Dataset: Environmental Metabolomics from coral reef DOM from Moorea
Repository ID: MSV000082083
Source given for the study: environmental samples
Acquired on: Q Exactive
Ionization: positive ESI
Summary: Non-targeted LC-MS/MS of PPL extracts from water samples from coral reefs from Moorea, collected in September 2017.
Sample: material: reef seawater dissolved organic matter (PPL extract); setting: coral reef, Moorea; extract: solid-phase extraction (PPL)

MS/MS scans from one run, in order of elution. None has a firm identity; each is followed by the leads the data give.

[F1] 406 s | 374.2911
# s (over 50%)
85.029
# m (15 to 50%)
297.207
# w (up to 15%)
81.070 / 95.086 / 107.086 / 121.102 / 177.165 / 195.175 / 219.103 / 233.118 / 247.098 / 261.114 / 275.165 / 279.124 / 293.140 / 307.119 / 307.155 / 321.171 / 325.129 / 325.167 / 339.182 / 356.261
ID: Fragments with one fitting formula: 121.102 C9H13+, 107.086 C8H11+, 95.086 C7H11+, 85.029 C4H5O2+, 81.070 C6H9+.

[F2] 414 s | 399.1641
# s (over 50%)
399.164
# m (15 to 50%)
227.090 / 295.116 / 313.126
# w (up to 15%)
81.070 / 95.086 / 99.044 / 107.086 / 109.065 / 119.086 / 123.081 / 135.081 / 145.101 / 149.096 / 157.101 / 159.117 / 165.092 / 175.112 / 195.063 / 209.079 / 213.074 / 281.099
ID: Fragments with one fitting formula: 165.092 C10H13O2+, 159.117 C12H15+, 157.101 C12H13+, 149.096 C10H13O+, 145.101 C11H13+, 135.081 C9H11O+, 123.081 C8H11O+, 119.086 C9H11+, 109.065 C7H9O+, 107.086 C8H11+, 99.044 C5H7O2+, 95.086 C7H11+, 81.070 C6H9+.

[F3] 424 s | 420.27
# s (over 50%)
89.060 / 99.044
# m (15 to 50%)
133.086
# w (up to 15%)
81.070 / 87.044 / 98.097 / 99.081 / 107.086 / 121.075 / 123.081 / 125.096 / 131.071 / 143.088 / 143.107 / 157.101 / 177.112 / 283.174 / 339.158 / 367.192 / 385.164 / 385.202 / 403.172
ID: Fragments with one fitting formula: 133.086 C6H13O3+, 99.081 C6H11O+, 99.044 C5H7O2+, 89.060 C4H9O2+, 87.044 C4H7O2+, 81.070 C6H9+. Often a marker: 133.086 (polyethylene glycol unit), 89.060 (polyethylene glycol unit); isomers are possible.

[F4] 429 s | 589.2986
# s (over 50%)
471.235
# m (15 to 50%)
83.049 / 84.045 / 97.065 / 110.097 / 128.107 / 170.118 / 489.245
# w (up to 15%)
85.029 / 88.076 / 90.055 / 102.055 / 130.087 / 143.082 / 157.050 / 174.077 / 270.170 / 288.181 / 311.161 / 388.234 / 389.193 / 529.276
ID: Fragments with one fitting formula: 174.077 C7H12NO4+, 170.118 C9H16NO2+, 157.050 C7H9O4+, 130.087 C6H12NO2+, 128.107 C7H14NO+, 110.097 C7H12N+, 102.055 C4H8NO2+, 97.065 C6H9O+, 90.055 C3H8NO2+, 88.076 C4H10NO+, 85.029 C4H5O2+, 84.045 C4H6NO+, 83.049 C5H7O+. Often a marker: 84.045 (glutamate or glutamine fragment); isomers are possible.

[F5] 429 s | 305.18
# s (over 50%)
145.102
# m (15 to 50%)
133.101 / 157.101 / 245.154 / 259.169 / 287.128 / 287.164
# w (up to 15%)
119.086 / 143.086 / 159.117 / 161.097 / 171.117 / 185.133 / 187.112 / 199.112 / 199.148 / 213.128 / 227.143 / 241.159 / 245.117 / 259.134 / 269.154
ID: Fragments with one fitting formula: 171.117 C13H15+, 159.117 C12H15+, 157.101 C12H13+, 145.102 C11H13+, 143.086 C11H11+, 133.101 C10H13+, 119.086 C9H11+.

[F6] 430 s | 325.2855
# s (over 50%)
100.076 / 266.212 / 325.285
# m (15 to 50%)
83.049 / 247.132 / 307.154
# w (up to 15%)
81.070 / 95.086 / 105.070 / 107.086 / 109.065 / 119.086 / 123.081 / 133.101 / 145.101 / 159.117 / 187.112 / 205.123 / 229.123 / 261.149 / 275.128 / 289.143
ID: Fragments with one fitting formula: 133.101 C10H13+, 123.081 C8H11O+, 119.086 C9H11+, 109.065 C7H9O+, 107.086 C8H11+, 105.070 C8H9+, 100.076 C5H10NO+, 95.086 C7H11+, 83.049 C5H7O+, 81.070 C6H9+.

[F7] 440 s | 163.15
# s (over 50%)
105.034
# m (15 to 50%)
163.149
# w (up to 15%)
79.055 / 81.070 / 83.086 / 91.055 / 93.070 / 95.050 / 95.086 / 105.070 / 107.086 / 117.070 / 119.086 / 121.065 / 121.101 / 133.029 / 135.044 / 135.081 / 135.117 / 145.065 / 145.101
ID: Fragments with one fitting formula: 121.101 C9H13+, 107.086 C8H11+, 95.086 C7H11+, 93.070 C7H9+, 81.070 C6H9+, 79.055 C6H7+.

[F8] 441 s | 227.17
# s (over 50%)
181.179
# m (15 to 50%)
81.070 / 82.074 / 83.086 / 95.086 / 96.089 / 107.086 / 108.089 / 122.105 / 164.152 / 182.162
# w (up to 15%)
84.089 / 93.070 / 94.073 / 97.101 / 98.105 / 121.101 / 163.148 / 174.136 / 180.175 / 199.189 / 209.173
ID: Unassigned.
